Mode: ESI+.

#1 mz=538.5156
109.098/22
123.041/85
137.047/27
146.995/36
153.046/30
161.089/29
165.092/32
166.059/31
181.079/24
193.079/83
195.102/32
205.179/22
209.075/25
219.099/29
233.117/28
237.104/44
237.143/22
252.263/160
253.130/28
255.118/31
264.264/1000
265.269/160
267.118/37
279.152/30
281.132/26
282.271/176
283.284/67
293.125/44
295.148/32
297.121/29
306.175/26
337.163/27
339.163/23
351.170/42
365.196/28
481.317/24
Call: Probably Cer 34:1;O2, C34H67NO3, as [M+H]+. This scan alone may not settle the call. Observed at 12.5 min.
Annotated peaks: 264.264 = C18H34N+

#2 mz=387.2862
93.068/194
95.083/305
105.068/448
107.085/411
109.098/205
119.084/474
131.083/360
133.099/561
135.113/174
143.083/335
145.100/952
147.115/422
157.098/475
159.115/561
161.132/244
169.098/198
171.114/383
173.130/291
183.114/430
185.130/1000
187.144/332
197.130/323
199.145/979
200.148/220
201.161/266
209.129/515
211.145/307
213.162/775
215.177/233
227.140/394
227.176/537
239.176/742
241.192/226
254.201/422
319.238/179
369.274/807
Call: Composition C25H39O3+; not identified further. This scan alone may not settle the call. Observed at 6.2 min.
Annotated peaks: 93.068 = C7H9+; 95.083 = C7H11+; 105.068 = C8H9+; 107.085 = C8H11+; 119.084 = C9H11+; 131.083 = C10H11+; 133.099 = C10H13+; 143.083 = C11H11+; 145.100 = C11H13+; 147.115 = C11H15+; 157.098 = C12H13+; 159.115 = C12H15+; 161.132 = C12H17+; 171.114 = C13H15+; 173.130 = C13H17+; 183.114 = C14H15+; 185.130 = C14H17+; 197.130 = C15H17+; 199.145 = C15H19+; 201.161 = C15H21+; 209.129 = C16H17+; 211.145 = C16H19+; 213.162 = C16H21+; 215.177 = C16H23+; 227.140 = C16H19O+; 227.176 = C17H23+; 239.176 = C18H23+; 241.192 = C18H25+; 319.238 = C24H31+ (CH8O3 lost); 369.274 = C25H37O2+ (H2O lost)

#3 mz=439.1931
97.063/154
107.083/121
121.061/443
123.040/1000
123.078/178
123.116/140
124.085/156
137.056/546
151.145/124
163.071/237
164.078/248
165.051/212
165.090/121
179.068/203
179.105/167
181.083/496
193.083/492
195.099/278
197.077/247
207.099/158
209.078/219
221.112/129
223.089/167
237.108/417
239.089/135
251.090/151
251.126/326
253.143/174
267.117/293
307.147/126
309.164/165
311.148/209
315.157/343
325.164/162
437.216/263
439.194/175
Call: Fragments with one fitting formula: 123.116 C9H15+. Observed at 10.1 min.

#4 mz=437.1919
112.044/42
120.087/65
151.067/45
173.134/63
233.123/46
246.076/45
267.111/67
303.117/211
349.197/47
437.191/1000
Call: Best ion formula, uncertain: C24H30NaO6+. This scan alone may not settle the call. Observed at 6.1 min.

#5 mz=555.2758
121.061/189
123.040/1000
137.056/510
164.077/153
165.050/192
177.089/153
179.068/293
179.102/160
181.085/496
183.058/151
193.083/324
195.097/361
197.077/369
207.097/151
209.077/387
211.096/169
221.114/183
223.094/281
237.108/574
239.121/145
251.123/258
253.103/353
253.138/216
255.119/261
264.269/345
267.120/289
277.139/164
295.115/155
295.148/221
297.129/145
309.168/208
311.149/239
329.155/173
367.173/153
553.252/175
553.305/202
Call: Tentative formulas, best first: C26H44NaO11+ 0.09. Observed at 11.8 min.

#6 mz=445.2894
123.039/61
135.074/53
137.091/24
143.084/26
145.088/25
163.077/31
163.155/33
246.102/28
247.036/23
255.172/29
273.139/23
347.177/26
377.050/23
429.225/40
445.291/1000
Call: Composition C25H42NaO5+; not identified further. This ion alone may not settle the call. Observed at 6.2 min.

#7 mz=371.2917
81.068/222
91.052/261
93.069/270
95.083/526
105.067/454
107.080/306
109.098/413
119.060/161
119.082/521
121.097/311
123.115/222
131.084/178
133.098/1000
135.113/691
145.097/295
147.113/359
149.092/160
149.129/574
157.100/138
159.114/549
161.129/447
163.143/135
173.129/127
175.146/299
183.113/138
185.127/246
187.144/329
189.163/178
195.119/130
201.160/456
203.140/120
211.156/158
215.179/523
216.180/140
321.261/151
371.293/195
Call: Composition C25H39O2+; not identified further. This scan alone may not settle the call. Some main peaks are unassigned, so the spectrum may be mixed. Observed at 7.2 min.

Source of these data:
Organism: Mus musculus
Acquired on: maXis
Preparation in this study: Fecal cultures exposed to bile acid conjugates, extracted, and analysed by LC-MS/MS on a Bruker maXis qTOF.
Run details: material: fecal culture; dose: 50 uM; treatment: Tyr-conjugated bile acid; method: LC-MS maXis
Data set: Fecul Cultures with Microbially Conjugated Bile Acids
Keywords: Bile acid
Accession: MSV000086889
